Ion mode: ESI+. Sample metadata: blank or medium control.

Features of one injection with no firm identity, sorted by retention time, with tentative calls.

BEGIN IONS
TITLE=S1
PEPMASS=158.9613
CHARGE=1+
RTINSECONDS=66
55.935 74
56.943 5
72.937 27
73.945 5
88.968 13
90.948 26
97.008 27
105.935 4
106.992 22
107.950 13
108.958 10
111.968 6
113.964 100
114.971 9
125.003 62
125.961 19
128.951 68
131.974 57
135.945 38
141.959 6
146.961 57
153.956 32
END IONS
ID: Reads as inorganic or metal-containing ion. Estimated probability 0.80.

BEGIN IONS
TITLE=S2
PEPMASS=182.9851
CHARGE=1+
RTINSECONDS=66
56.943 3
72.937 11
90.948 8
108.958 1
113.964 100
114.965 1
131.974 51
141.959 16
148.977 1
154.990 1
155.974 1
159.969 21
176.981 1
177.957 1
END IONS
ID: Reads as inorganic or metal-containing ion. Estimated probability 0.80.

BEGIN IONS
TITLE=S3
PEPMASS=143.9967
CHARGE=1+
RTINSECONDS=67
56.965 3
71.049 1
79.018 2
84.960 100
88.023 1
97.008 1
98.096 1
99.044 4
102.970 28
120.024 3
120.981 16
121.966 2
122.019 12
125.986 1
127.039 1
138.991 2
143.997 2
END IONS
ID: Reads as inorganic or metal-containing ion. Estimated probability 0.80.

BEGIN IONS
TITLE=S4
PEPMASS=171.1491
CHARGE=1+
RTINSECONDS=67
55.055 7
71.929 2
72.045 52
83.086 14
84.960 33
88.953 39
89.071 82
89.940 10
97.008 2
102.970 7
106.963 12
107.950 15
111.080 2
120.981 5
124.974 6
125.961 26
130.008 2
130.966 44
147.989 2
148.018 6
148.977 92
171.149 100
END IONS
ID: Fragment formulas: 89.071 C3H9N2O+, 83.086 C6H11+, 72.045 C3H6NO+, 55.055 C4H7+. Ion formula probably C9H19N2O+. Some main peaks are unassigned, so the spectrum may be mixed.

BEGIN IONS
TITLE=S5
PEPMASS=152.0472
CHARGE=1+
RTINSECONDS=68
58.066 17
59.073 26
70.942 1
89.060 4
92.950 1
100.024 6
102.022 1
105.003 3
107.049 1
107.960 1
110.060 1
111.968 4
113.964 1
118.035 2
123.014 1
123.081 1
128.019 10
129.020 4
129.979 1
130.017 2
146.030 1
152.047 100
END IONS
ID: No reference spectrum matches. No confident formula.

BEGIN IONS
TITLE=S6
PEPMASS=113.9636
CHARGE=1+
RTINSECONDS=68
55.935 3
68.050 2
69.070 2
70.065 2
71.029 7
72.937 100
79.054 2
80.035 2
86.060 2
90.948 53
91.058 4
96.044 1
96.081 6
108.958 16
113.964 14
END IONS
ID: Probably not a sample metabolite as such: iron adduct ion, FeC2H4NO+. Estimated probability 0.97.

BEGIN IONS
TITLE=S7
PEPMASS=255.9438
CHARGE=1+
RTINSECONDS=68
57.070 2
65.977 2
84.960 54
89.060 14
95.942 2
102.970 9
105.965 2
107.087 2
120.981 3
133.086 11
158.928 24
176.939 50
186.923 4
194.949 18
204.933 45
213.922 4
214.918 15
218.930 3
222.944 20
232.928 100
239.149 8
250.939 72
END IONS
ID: Reads as inorganic or metal-containing ion. Estimated probability 0.80.

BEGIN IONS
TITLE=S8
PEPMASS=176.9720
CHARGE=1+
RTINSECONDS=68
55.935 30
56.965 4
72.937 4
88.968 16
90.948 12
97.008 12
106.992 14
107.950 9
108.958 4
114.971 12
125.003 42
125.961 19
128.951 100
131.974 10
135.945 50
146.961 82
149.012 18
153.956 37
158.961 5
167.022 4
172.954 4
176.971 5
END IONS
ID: Reads as inorganic or metal-containing ion. Estimated probability 0.80.

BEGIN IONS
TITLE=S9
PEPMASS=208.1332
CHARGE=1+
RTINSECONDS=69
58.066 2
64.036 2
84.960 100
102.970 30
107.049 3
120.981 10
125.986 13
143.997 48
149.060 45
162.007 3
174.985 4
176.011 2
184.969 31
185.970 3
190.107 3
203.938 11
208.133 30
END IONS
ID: Ion formula probably C12H18NO2+. Some main peaks are unassigned, so the spectrum may be mixed.

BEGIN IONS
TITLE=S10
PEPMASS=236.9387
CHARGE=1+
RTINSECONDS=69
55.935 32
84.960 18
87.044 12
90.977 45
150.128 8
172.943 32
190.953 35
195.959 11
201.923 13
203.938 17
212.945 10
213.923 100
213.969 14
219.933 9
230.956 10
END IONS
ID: Reads as inorganic or metal-containing ion. Estimated probability 0.80.

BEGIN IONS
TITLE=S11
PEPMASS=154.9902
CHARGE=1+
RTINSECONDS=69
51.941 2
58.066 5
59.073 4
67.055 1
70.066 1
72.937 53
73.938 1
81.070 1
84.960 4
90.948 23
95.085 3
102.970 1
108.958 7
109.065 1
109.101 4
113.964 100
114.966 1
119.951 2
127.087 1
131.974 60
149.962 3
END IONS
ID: Reads as inorganic or metal-containing ion. Estimated probability 0.80.

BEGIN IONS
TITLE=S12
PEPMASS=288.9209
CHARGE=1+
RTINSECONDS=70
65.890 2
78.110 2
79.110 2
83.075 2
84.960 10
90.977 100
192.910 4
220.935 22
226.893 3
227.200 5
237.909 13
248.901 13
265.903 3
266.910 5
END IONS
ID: Reads as inorganic or metal-containing ion. Estimated probability 0.80.

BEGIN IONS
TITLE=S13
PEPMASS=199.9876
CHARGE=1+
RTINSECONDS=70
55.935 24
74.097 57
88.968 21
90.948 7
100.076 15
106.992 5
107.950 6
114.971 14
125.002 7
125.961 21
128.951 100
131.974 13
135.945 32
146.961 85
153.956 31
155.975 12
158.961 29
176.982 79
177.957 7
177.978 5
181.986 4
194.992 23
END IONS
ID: Reads as inorganic or metal-containing ion. Estimated probability 0.80.

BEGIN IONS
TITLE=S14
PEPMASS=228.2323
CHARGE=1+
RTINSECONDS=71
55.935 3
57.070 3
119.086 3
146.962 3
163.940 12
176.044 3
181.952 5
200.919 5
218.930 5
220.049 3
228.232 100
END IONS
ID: Reads as inorganic or metal-containing ion. Estimated probability 0.80.

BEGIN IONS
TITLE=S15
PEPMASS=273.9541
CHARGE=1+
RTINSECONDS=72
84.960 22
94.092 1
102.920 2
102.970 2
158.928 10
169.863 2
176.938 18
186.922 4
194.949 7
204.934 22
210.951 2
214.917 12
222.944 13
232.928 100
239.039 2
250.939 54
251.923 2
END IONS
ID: Reads as inorganic or metal-containing ion. Estimated probability 0.80.

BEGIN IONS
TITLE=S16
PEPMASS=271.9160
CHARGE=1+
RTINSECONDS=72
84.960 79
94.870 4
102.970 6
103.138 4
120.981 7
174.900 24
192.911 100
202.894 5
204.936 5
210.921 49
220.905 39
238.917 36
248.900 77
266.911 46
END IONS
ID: Reads as inorganic or metal-containing ion. Estimated probability 0.80.

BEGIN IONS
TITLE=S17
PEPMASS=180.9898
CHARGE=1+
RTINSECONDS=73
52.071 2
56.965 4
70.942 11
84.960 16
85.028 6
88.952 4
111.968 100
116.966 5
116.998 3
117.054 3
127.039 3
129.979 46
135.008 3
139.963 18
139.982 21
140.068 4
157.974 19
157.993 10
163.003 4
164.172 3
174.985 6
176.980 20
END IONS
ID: Reads as inorganic or metal-containing ion. Estimated probability 0.80.

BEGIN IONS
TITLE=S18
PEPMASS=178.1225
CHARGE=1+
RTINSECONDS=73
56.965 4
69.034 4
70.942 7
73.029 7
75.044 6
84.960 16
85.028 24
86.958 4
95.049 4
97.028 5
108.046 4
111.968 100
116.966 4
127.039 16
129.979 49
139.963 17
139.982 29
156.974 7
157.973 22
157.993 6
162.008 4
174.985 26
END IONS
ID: Ion formula C11H16NO+; adduct and structure open. A better scan would help confirm this. Some main peaks are unassigned, so the spectrum may be mixed.

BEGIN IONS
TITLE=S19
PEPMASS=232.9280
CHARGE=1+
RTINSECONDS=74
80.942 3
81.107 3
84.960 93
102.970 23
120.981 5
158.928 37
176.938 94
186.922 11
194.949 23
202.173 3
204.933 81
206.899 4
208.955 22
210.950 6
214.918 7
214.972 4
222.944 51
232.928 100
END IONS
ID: Reads as inorganic or metal-containing ion. Estimated probability 0.80.

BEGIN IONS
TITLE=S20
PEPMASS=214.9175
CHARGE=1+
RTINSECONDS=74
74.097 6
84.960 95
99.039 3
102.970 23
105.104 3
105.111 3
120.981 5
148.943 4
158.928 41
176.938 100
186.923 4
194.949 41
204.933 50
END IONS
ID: Reads as inorganic or metal-containing ion. Estimated probability 0.80.

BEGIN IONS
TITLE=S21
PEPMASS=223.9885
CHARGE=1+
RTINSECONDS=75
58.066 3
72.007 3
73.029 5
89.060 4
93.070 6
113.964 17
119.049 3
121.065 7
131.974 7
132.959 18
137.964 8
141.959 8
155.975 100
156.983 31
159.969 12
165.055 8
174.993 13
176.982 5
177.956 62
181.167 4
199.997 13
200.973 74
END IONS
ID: Reads as inorganic or metal-containing ion. Estimated probability 0.80.

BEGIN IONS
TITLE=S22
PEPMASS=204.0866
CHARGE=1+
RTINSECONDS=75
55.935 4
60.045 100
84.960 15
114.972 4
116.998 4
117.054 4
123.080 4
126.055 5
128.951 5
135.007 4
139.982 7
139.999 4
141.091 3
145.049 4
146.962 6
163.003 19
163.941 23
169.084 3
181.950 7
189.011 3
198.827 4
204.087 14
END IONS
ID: Tentatively N-acetylglucosamine, CC(=O)NC1C(O)OC(CO)C(O)C1O or a related isomer (C8H15NO6, [M+H-H2O]+). Class: Organooxygen compounds. A better scan would help confirm this. Estimated probability 0.62.
Possible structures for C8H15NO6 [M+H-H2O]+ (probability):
N-acetylglucosamine, CC(=O)NC1C(O)OC(CO)C(O)C1O 38%
N-Acetyl-D-Mannosamine, CC(=O)NC(C=O)C(O)C(O)C(O)CO 4%
CC(=O)NC1C(O)C(O)OC(CO)C1O 3%
not listed 55%
